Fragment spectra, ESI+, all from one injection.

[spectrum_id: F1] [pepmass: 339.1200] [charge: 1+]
mz: 339.120, int: 100 (precursor)
mz: 199.037, int: 14 (C10H8NaO3+)
mz: 115.039, int: 14 (C5H7O3+)
mz: 81.071, int: 5 (C6H9+)
mz: 321.169, int: 5
mz: 93.070, int: 3 (C7H9+)
mz: 125.023, int: 3 (C6H5O3+)
mz: 109.102, int: 3 (C8H13+)
mz: 281.078, int: 3 (C15H14NaO4+ (loss of C3H6O))
mz: 79.055, int: 3 (C6H7+)
mz: 95.086, int: 3 (C7H11+)
mz: 91.055, int: 3 (C7H7+)
mz: 95.050, int: 3 (C6H7O+)
mz: 107.049, int: 2 (C7H7O+)
mz: 107.086, int: 2 (C8H11+)
mz: 321.109, int: 2 (C18H18NaO4+ (loss of H2O))
mz: 105.070, int: 2 (C8H9+)
mz: 303.159, int: 2
ID: Best ion formula, uncertain: C18H20NaO5+. (p = 0.76). Retention time: 262 s.

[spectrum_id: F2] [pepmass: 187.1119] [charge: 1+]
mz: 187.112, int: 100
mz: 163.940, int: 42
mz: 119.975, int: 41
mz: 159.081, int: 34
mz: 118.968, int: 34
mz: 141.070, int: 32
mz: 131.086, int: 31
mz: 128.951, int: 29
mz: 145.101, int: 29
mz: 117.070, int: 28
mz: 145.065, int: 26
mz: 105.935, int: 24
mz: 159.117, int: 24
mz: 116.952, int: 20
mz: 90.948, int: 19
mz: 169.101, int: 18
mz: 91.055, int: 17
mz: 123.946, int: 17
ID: Ion formula C13H15O+; adduct and structure open. Possibly formed in the source. Retention time: 269 s.

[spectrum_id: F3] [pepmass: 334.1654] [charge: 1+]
mz: 95.050, int: 100 (C6H7O+)
mz: 259.096, int: 73 (C15H15O4+ (loss of C3H9NO))
mz: 155.086, int: 61 (C12H11+)
mz: 129.070, int: 58 (C10H9+)
mz: 133.065, int: 57 (C9H9O+)
mz: 141.070, int: 56 (C11H9+)
mz: 91.055, int: 52 (C7H7+)
mz: 169.101, int: 52 (C13H13+)
mz: 97.029, int: 46 (C5H5O2+)
mz: 173.096, int: 46 (C12H13O+)
mz: 145.065, int: 40 (C10H9O+)
mz: 137.060, int: 38 (C8H9O2+)
mz: 105.070, int: 38 (C8H9+)
mz: 159.080, int: 38 (C11H11O+)
mz: 177.091, int: 37 (C11H13O2+)
mz: 299.128, int: 36 (C18H19O4+ (loss of H2O + NH3))
mz: 197.096, int: 35 (C14H13O+)
mz: 131.086, int: 34 (C10H11+)
ID: C18H24NO5+; most likely C18H20O5 as [M+NH4]+. No structure assigned. (p = 0.77). Retention time: 271 s.

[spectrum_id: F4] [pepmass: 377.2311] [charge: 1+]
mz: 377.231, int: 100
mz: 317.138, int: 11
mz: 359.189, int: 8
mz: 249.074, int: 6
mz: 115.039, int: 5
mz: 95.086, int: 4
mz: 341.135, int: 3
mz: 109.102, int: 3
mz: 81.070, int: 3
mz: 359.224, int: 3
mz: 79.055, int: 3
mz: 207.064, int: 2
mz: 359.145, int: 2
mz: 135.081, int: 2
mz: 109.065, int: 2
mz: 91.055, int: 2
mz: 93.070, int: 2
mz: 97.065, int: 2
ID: Low-mass fragments fit 135.081 C9H11O+, 115.039 C5H7O3+, 109.102 C8H13+, 109.065 C7H9O+, 97.065 C6H9O+, 95.086 C7H11+, 93.070 C7H9+, 91.055 C7H7+, 81.070 C6H9+, 79.055 C6H7+. Often a marker: 91.055 (benzyl or tropylium); isomers are possible. Retention time: 276 s.

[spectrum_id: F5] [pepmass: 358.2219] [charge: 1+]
mz: 123.117, int: 100 (C9H15+)
mz: 149.060, int: 57 (C9H9O2+)
mz: 81.070, int: 55 (C6H9+)
mz: 95.050, int: 52 (C6H7O+)
mz: 79.055, int: 51 (C6H7+)
mz: 93.071, int: 48 (C7H9+)
mz: 91.055, int: 48 (C7H7+)
mz: 121.065, int: 43 (C8H9O+)
mz: 137.060, int: 41 (C8H9O2+)
mz: 105.070, int: 39 (C8H9+)
mz: 95.086, int: 36 (C7H11+)
mz: 109.065, int: 36 (C7H9O+)
mz: 109.101, int: 34 (C8H13+)
mz: 121.101, int: 33 (C9H13+)
mz: 111.044, int: 31 (C6H7O2+)
mz: 107.049, int: 29 (C7H7O+)
mz: 117.070, int: 29 (C9H9+)
mz: 147.081, int: 26 (C10H11O+)
ID: Best ion formula, uncertain: C18H32NO6+. (p = 0.79). Retention time: 277 s.

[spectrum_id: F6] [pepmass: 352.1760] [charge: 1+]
mz: 91.055, int: 100 (C7H7+)
mz: 123.044, int: 94 (C7H7O2+)
mz: 79.055, int: 91 (C6H7+)
mz: 177.055, int: 79 (C10H9O3+)
mz: 149.060, int: 75 (C9H9O2+)
mz: 117.070, int: 70 (C9H9+)
mz: 131.049, int: 69 (C9H7O+)
mz: 95.050, int: 62 (C6H7O+)
mz: 107.050, int: 51 (C7H7O+)
mz: 129.070, int: 51 (C10H9+)
mz: 105.070, int: 50 (C8H9+)
mz: 145.065, int: 50 (C10H9O+)
mz: 81.071, int: 48 (C6H9+)
mz: 93.070, int: 47 (C7H9+)
mz: 119.049, int: 45 (C8H7O+)
mz: 115.055, int: 41 (C9H7+)
mz: 151.039, int: 41 (C8H7O3+)
mz: 147.044, int: 40 (C9H7O2+)
ID: Best ion formula, uncertain: C18H26NO6+. Another ion of the same compound would help confirm this. (p = 0.73). Retention time: 278 s.

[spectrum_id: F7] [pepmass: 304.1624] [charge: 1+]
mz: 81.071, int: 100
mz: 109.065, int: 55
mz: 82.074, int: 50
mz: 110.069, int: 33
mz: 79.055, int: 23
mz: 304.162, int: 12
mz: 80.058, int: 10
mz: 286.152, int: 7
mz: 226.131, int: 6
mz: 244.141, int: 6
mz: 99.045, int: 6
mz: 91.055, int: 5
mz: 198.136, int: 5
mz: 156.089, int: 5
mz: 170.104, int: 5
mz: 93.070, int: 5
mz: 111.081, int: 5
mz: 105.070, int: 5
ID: Best ion formula, uncertain: C18H23O4+. What was isolated is the M+1 isotope of that ion. (p = 0.88). Retention time: 286 s.

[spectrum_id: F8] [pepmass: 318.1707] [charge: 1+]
mz: 301.143, int: 100 (C18H21O4+ (loss of NH3))
mz: 191.070, int: 49 (C11H11O3+)
mz: 181.101, int: 40 (C14H13+)
mz: 241.122, int: 36 (C16H17O2+ (loss of C2H7NO2))
mz: 167.085, int: 36 (C13H11+)
mz: 199.112, int: 36 (C14H15O+)
mz: 143.085, int: 34 (C11H11+)
mz: 97.029, int: 33 (C5H5O2+)
mz: 165.070, int: 31 (C13H9+)
mz: 283.133, int: 30 (C18H19O3+ (loss of H2O + NH3))
mz: 213.127, int: 30 (C15H17O+)
mz: 125.023, int: 30 (C6H5O3+)
mz: 129.070, int: 29 (C10H9+)
mz: 91.055, int: 28 (C7H7+)
mz: 166.078, int: 27 (C13H10+•)
mz: 161.096, int: 25 (C11H13O+)
mz: 195.117, int: 25 (C15H15+)
mz: 141.070, int: 23 (C11H9+)
ID: Best ion formula, uncertain: C18H24NO4+. Another ion of the same compound would help confirm this. (p = 0.64). Retention time: 288 s.

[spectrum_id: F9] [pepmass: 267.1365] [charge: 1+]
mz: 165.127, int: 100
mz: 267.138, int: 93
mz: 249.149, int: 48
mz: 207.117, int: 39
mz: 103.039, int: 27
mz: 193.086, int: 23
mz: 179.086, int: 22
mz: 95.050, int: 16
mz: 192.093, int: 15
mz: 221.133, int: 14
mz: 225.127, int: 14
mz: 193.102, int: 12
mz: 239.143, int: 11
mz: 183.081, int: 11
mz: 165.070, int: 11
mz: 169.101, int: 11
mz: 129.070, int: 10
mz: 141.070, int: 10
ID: Ion formula C18H19O2+; adduct and structure open. Retention time: 293 s.

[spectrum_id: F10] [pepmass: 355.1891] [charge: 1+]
mz: 355.189, int: 100 (precursor)
mz: 337.177, int: 20 (C20H26NaO3+ (loss of H2O))
mz: 115.039, int: 19 (C5H7O3+)
mz: 257.079, int: 19 (C13H14NaO4+ (loss of C7H14))
mz: 286.081, int: 12
mz: 269.078, int: 11 (C14H14NaO4+ (loss of C6H14))
mz: 165.127, int: 11 (C11H17O+)
mz: 109.102, int: 10 (C8H13+)
mz: 81.071, int: 10 (C6H9+)
mz: 95.086, int: 9 (C7H11+)
mz: 107.086, int: 8 (C8H11+)
mz: 91.055, int: 7 (C7H7+)
mz: 93.070, int: 7 (C7H9+)
mz: 105.070, int: 6 (C8H9+)
mz: 95.049, int: 6 (C6H7O+)
mz: 125.024, int: 6 (C6H5O3+)
mz: 109.065, int: 5 (C7H9O+)
mz: 137.060, int: 5 (C8H9O2+)
ID: Best ion formula, uncertain: C20H28NaO4+. Another ion of the same compound would help confirm this. (p = 0.74). Retention time: 298 s.

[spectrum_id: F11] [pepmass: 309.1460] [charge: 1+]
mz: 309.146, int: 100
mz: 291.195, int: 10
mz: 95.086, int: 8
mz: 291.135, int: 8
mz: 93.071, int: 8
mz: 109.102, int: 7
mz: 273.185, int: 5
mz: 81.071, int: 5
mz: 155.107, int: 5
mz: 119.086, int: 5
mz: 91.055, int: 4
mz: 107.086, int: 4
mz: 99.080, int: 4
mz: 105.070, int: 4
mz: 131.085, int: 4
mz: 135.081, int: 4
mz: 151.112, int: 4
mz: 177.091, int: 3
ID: Neutral losses: H2O to 291.135. Low-mass fragments fit 135.081 C9H11O+, 131.085 C10H11+, 119.086 C9H11+, 109.102 C8H13+, 107.086 C8H11+, 105.070 C8H9+, 99.080 C6H11O+, 95.086 C7H11+, 93.071 C7H9+, 91.055 C7H7+, 81.071 C6H9+. Often a marker: 91.055 (benzyl or tropylium); isomers are possible. Retention time: 299 s.

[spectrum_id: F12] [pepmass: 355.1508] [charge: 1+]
mz: 355.151, int: 100 (precursor)
mz: 286.081, int: 18 (C14H15NaO5+•)
mz: 257.078, int: 16 (C13H14NaO4+ (loss of C6H10O))
mz: 115.040, int: 6 (C5H7O3+)
mz: 95.086, int: 6 (C7H11+)
mz: 269.079, int: 5 (C14H14NaO4+ (loss of C5H10O))
mz: 109.101, int: 5 (C8H13+)
mz: 81.071, int: 4 (C6H9+)
mz: 105.070, int: 3 (C8H9+)
mz: 93.070, int: 3 (C7H9+)
mz: 107.086, int: 3 (C8H11+)
mz: 123.117, int: 3 (C9H15+)
mz: 285.073, int: 3 (C14H14NaO5+ (loss of C5H10))
mz: 171.042, int: 2 (C9H8NaO2+)
mz: 337.177, int: 2
mz: 121.101, int: 2 (C9H13+)
mz: 245.078, int: 2 (C12H14NaO4+)
mz: 308.900, int: 2
ID: C19H24NaO5+; most likely C19H24O5 as [M+Na]+. No structure assigned. (p = 0.86). Retention time: 300 s.

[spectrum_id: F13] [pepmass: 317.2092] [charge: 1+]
mz: 317.211, int: 100 (precursor)
mz: 91.055, int: 24 (C7H7+)
mz: 299.202, int: 20
mz: 147.044, int: 19
mz: 81.071, int: 18 (C6H9+)
mz: 117.070, int: 17 (C9H9+)
mz: 93.070, int: 16 (C7H9+)
mz: 105.070, int: 16 (C8H9+)
mz: 143.086, int: 15 (C11H11+)
mz: 129.070, int: 15 (C10H9+)
mz: 183.117, int: 14
mz: 131.086, int: 14 (C10H11+)
mz: 79.055, int: 14 (C6H7+)
mz: 189.091, int: 13
mz: 145.101, int: 12 (C11H13+)
mz: 169.101, int: 12 (C13H13+)
mz: 151.112, int: 12 (C10H15O+)
mz: 107.086, int: 11 (C8H11+)
ID: C18H30NaO3+; most likely C18H30O3 as [M+Na]+. No structure assigned. Another ion of the same compound would help confirm this. (p = 0.84). Retention time: 306 s.

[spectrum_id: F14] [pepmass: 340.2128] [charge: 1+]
mz: 149.060, int: 100 (C9H9O2+)
mz: 121.065, int: 38 (C8H9O+)
mz: 163.075, int: 30 (C10H11O2+)
mz: 177.091, int: 22 (C11H13O2+)
mz: 93.034, int: 20 (C6H5O+)
mz: 93.070, int: 20 (C7H9+)
mz: 107.050, int: 19 (C7H7O+)
mz: 79.055, int: 16 (C6H7+)
mz: 95.086, int: 15 (C7H11+)
mz: 117.070, int: 15 (C9H9+)
mz: 139.075, int: 13 (C8H11O2+)
mz: 105.070, int: 13 (C8H9+)
mz: 131.086, int: 12 (C10H11+)
mz: 95.050, int: 11 (C6H7O+)
mz: 91.055, int: 11 (C7H7+)
mz: 135.080, int: 11 (C9H11O+)
mz: 159.080, int: 11 (C11H11O+)
mz: 151.075, int: 10 (C9H11O2+)
ID: C18H30NO5+; most likely C18H26O5 as [M+NH4]+. No structure assigned. This scan alone may not settle the call. (p = 0.78). Retention time: 309 s.

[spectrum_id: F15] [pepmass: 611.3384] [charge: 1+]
mz: 611.339, int: 100 (precursor)
mz: 325.111, int: 17 (C10H22NaO10+)
mz: 380.316, int: 14
mz: 307.100, int: 7 (C10H20NaO9+)
mz: 583.347, int: 6 (C29H52NaO10+ (loss of CO))
mz: 116.071, int: 6
mz: 449.286, int: 5 (C24H42NaO6+)
mz: 519.291, int: 4
mz: 343.123, int: 3 (C12H23O11+)
mz: 593.452, int: 2
mz: 439.388, int: 2
mz: 271.101, int: 2
mz: 253.090, int: 2
mz: 491.298, int: 2 (C26H44NaO7+)
mz: 255.033, int: 1 (C5H12NaO10+)
mz: 83.086, int: 1 (C6H11+)
mz: 95.086, int: 1 (C7H11+)
mz: 281.120, int: 1
ID: Best ion formula, uncertain: C30H52NaO11+. Another ion of the same compound would help confirm this. (p = 0.53). Retention time: 310 s.

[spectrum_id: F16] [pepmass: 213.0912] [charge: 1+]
mz: 213.091, int: 100 (precursor)
mz: 181.050, int: 31
mz: 167.085, int: 27 (C13H11+ (loss of CH2O2))
mz: 185.096, int: 26 (C13H13O+ (loss of CO))
mz: 171.081, int: 21 (C12H11O+ (loss of C2H2O))
mz: 143.086, int: 18 (C11H11+ (loss of C3H2O2))
mz: 129.070, int: 18 (C10H9+ (loss of C4H4O2))
mz: 157.065, int: 16 (C11H9O+ (loss of C3H4O))
mz: 153.070, int: 14 (C12H9+ (loss of C2H4O2))
mz: 153.055, int: 13
mz: 95.086, int: 10
mz: 157.101, int: 10 (C12H13+ (loss of C2O2))
mz: 81.071, int: 8 (C6H9+)
mz: 107.086, int: 7
mz: 141.070, int: 7 (C11H9+ (loss of C3H4O2))
mz: 128.062, int: 6 (C10H8+•)
mz: 121.102, int: 6
mz: 135.117, int: 6
ID: Ion formula C14H13O2+; adduct and structure open. (p = 1.00). Retention time: 311 s.

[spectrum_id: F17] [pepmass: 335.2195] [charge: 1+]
mz: 335.219, int: 100 (precursor)
mz: 115.039, int: 22 (C5H7O3+)
mz: 223.096, int: 5
mz: 87.045, int: 4 (C4H7O2+)
mz: 81.071, int: 4 (C6H9+)
mz: 225.110, int: 3 (C10H18NaO4+)
mz: 93.070, int: 3 (C7H9+)
mz: 317.210, int: 3 (C18H30NaO3+ (loss of H2O))
mz: 105.070, int: 3 (C8H9+)
mz: 121.065, int: 3 (C8H9O+)
mz: 95.086, int: 3 (C7H11+)
mz: 79.055, int: 3 (C6H7+)
mz: 91.055, int: 3 (C7H7+)
mz: 95.050, int: 3 (C6H7O+)
mz: 191.143, int: 3 (C13H19O+)
mz: 303.159, int: 2
mz: 131.086, int: 2 (C10H11+)
mz: 151.075, int: 2 (C9H11O2+)
ID: Best ion formula, uncertain: C18H32NaO4+. (p = 0.57). Retention time: 314 s.

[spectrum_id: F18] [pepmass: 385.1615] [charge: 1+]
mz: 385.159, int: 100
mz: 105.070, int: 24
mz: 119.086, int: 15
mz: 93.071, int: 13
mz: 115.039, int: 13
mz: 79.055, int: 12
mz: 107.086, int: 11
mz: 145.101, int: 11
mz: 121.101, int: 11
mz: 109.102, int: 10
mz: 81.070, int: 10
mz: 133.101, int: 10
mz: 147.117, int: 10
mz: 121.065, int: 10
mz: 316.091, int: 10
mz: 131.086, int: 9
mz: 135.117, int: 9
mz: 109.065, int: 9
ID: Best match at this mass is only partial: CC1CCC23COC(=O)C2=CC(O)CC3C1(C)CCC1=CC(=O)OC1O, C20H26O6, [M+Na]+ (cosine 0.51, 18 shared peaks). Candidate ion formulas, none certain: C15H30O9P+ 0.23; C17H25N2O8+ 0.09. Low-mass fragments fit 147.117 C11H15+, 145.101 C11H13+, 135.117 C10H15+, 133.101 C10H13+, 131.086 C10H11+, 121.101 C9H13+, 121.065 C8H9O+, 119.086 C9H11+, 115.039 C5H7O3+, 109.102 C8H13+, 109.065 C7H9O+, 107.086 C8H11+, 105.070 C8H9+, 93.071 C7H9+, 81.070 C6H9+, 79.055 C6H7+. Retention time: 316 s.

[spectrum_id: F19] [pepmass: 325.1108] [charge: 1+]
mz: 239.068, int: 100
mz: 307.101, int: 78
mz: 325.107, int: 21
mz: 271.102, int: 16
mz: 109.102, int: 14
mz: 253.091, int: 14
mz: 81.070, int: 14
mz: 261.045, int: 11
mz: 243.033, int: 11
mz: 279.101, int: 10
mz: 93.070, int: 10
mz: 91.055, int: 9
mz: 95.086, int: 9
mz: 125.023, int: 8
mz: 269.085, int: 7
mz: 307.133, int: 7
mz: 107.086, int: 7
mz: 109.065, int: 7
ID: Neutral losses: H2O to 307.101. Low-mass fragments fit 109.102 C8H13+, 109.065 C7H9O+, 107.086 C8H11+, 95.086 C7H11+, 93.070 C7H9+, 91.055 C7H7+, 81.070 C6H9+. Retention time: 317 s.

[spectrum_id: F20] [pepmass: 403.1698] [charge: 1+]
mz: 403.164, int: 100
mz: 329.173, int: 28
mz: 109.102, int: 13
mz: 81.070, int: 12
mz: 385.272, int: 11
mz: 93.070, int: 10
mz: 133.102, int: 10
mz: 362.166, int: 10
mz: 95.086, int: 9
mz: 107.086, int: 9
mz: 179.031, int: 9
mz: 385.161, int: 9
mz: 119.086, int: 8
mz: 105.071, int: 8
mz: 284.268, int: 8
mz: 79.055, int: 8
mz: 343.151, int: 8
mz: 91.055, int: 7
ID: Neutral losses: H2O to 385.161. Low-mass fragments fit 133.102 C10H13+, 119.086 C9H11+, 109.102 C8H13+, 107.086 C8H11+, 105.071 C8H9+, 95.086 C7H11+, 93.070 C7H9+, 91.055 C7H7+, 81.070 C6H9+, 79.055 C6H7+. Often a marker: 91.055 (benzyl or tropylium); isomers are possible. Retention time: 319 s.

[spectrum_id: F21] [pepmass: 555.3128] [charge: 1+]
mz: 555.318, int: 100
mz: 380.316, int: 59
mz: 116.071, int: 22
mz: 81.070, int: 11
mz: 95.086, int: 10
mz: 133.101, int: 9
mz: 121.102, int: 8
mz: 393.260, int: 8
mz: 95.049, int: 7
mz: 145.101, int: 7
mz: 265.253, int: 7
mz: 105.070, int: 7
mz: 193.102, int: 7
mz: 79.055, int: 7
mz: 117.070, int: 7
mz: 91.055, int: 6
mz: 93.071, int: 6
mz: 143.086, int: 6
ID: Candidate ion formulas, none certain: C24H47N2O12+ 0.21. Neutral losses: C6H10O5 to 393.260. Low-mass fragments fit 145.101 C11H13+, 143.086 C11H11+, 133.101 C10H13+, 121.102 C9H13+, 117.070 C9H9+, 116.071 C5H10NO2+, 105.070 C8H9+, 95.086 C7H11+, 95.049 C6H7O+, 93.071 C7H9+, 91.055 C7H7+, 81.070 C6H9+, 79.055 C6H7+. Retention time: 323 s.

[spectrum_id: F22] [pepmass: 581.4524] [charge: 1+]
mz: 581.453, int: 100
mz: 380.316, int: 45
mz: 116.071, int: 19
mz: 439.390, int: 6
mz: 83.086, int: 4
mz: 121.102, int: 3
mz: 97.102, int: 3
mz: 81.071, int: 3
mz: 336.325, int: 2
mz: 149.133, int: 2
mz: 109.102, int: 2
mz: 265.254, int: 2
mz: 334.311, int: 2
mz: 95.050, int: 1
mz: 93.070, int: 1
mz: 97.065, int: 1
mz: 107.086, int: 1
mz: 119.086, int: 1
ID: Candidate ion formulas, none certain: C33H61N2O6+ 0.58. Under C33H61N2O6+: assigned ions: 439.390 C26H51N2O3+, 380.316 C23H42NO3+, 121.102 C9H13+, 116.071 C5H10NO2+, 97.102 C7H13+, 83.086 C6H11+, 81.071 C6H9+. Retention time: 324 s.

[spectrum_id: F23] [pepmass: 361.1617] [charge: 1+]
mz: 361.161, int: 100 (precursor)
mz: 136.050, int: 5
mz: 121.026, int: 5 (C5H6NaO2+)
mz: 191.104, int: 4 (C10H16NaO2+)
mz: 150.102, int: 4
mz: 109.101, int: 3 (C8H13+)
mz: 205.083, int: 3 (C10H14NaO3+)
mz: 80.024, int: 3
mz: 149.059, int: 3
mz: 95.086, int: 2 (C7H11+)
mz: 177.090, int: 2 (C9H14NaO2+)
mz: 105.070, int: 2 (C8H9+)
mz: 95.049, int: 2 (C6H7O+)
mz: 343.188, int: 2
mz: 107.086, int: 2 (C8H11+)
mz: 147.117, int: 2 (C11H15+)
mz: 93.070, int: 2 (C7H9+)
mz: 221.115, int: 2 (C11H18NaO3+)
ID: Best ion formula, uncertain: C18H26NaO6+. (p = 0.73). Retention time: 324 s.

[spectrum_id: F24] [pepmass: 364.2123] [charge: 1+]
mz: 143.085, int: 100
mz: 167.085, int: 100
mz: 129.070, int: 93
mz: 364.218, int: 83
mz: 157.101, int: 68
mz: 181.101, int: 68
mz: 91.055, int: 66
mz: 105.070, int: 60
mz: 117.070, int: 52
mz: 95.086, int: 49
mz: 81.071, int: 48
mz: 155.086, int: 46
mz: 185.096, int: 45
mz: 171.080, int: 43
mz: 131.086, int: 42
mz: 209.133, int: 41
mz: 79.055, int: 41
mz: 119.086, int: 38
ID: Candidate ion formulas, none certain: C20H30NO5+ 0.86. Under C20H30NO5+: fragments: 185.096 C13H13O+, 181.101 C14H13+, 167.085 C13H11+, 157.101 C12H13+, 155.086 C12H11+, 143.085 C11H11+, 131.086 C10H11+, 129.070 C10H9+, 119.086 C9H11+, 117.070 C9H9+, 105.070 C8H9+, 95.086 C7H11+, 91.055 C7H7+, 81.071 C6H9+, 79.055 C6H7+. Retention time: 325 s.

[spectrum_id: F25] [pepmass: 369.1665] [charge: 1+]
mz: 369.167, int: 100 (precursor)
mz: 309.146, int: 33 (C18H22NaO3+ (loss of C2H4O2))
mz: 149.060, int: 9 (C9H9O2+)
mz: 274.188, int: 8
mz: 150.063, int: 7
mz: 115.039, int: 5 (C5H7O3+)
mz: 109.102, int: 5 (C8H13+)
mz: 93.070, int: 5 (C7H9+)
mz: 79.055, int: 4 (C6H7+)
mz: 95.086, int: 4 (C7H11+)
mz: 81.070, int: 4 (C6H9+)
mz: 144.089, int: 4
mz: 143.085, int: 3 (C11H11+)
mz: 161.096, int: 3 (C11H13O+)
mz: 121.065, int: 3 (C8H9O+)
mz: 246.194, int: 3
mz: 129.071, int: 3 (C10H9+)
mz: 123.117, int: 3 (C9H15+)
ID: Best ion formula, uncertain: C20H26NaO5+. (p = 0.81). Retention time: 325 s.

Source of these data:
Organism: Stachytarpheta cayennensis
MS platform: Q Exactive
Preparation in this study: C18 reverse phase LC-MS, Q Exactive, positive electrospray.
Sample metadata: method: C18 reverse phase, positive mode, Q Exactive; latitude and longitude as deposited: 21.64 N, 158.07 W; material: plant; extract: methanol-water (4:1)
Data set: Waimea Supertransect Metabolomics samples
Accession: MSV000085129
